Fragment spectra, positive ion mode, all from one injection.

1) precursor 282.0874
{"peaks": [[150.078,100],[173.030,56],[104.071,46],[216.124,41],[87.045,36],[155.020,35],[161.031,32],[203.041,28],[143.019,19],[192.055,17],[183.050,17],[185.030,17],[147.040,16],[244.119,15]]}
Small ions: 104.071 C4H10NO2+, 87.045 C4H7O2+. No formula scored well. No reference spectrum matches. Eluted at 18 s.

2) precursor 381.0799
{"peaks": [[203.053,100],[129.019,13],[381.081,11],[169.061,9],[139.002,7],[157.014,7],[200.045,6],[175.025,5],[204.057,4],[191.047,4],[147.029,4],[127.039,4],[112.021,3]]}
The ion is C15H18NaO10+. This scan alone may not settle the call. Eluted at 19 s.
Peak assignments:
- 381.081: precursor
- 203.053: C6H12NaO6+
- 175.025: C6H7O6+
- 157.014: C6H5O5+
- 129.019: C5H5O4+

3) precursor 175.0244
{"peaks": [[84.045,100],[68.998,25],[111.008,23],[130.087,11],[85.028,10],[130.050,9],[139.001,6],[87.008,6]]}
The ion is C6H7O6+. Some main peaks are unassigned, so the spectrum may be mixed. Eluted at 23 s.

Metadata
Source given for the study: food metagenome
Mass spectrometer: maXis
Study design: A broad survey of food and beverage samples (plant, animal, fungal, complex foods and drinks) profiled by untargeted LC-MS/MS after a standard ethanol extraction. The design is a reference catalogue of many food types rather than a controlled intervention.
Food category: food_source_plant
Method: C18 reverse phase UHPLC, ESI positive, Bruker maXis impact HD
Setting: solid material, frozen
Material: Tomatoes_raw
Extract: ethanol-water (19:1)
Dataset: GFOP - Food - Beverage - Data set 1
Tags: GFOP, Food, Beverage, FoodOmics, untargeted metabolomics
Repository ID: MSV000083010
